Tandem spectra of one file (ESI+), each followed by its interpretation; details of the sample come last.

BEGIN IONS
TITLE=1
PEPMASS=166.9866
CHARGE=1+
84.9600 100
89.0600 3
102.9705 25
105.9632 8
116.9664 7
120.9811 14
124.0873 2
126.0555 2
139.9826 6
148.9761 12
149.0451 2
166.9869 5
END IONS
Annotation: Reads as inorganic or metal-containing ion. Confidence 0.80. RT 69 s.

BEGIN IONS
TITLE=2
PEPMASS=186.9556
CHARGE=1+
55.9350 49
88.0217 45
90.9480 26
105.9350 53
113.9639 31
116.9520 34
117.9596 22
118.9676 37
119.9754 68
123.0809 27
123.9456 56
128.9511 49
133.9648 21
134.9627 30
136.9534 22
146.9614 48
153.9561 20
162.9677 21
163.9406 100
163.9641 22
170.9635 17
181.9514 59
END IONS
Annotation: Reads as inorganic or metal-containing ion. Confidence 0.80. RT 69 s.

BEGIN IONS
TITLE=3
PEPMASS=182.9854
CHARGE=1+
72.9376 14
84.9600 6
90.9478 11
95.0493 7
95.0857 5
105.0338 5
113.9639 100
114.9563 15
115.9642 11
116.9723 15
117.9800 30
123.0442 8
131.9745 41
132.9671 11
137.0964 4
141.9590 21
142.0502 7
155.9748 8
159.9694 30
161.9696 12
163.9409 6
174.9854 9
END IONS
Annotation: Probably not a sample metabolite as such: iron adduct ion, FeC5H7N2O2+. Confidence 0.78. RT 70 s.

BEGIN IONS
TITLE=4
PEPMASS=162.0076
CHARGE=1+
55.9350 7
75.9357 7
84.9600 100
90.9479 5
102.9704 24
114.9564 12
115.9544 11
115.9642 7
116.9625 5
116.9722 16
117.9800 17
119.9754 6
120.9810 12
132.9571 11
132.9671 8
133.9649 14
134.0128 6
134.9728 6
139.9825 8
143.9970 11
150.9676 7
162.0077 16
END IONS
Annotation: Reads as inorganic or metal-containing ion. Confidence 0.80. RT 71 s.

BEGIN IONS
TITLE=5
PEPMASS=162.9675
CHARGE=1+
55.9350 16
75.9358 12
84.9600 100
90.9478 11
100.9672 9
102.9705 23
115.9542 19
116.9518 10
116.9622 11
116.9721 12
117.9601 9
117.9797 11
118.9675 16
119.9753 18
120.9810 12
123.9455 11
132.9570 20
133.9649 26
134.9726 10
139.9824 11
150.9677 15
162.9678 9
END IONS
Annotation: Reads as inorganic or metal-containing ion. Confidence 0.80. RT 72 s.

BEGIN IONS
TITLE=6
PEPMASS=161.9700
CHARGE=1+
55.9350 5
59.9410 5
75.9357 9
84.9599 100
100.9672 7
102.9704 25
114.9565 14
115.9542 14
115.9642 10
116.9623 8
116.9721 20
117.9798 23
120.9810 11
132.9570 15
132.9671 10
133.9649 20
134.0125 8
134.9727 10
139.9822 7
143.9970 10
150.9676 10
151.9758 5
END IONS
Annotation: Reads as inorganic or metal-containing ion. Confidence 0.80. RT 72 s.

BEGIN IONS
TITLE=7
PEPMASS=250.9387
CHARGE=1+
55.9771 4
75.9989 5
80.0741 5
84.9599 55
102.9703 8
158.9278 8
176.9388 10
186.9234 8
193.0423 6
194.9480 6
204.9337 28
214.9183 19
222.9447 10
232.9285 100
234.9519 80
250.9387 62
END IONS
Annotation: Reads as inorganic or metal-containing ion. Confidence 0.80. RT 74 s.

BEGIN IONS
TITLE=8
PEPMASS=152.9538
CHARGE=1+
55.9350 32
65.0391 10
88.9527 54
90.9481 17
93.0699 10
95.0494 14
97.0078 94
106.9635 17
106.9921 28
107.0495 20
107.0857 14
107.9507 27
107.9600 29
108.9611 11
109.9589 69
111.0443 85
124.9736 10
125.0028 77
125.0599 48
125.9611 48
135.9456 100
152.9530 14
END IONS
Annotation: No confident formula. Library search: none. RT 75 s.

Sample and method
Instrument: Q Exactive
Study design: Metabolic profiling of a molecule named 94NPD1 related to kulomo, from the sea hare-like mollusc Philinopsis speciosa. The run set holds one sample together with blanks and a standard mix.
Preparation in this study: C18 reversed-phase UHPLC, Thermo Q Exactive, positive mode LC-MS/MS.
Run type: standard
Method: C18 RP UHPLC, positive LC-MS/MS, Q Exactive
Material: standard mix
Dataset: Kulomo-related molecule 94NPD1
Accession: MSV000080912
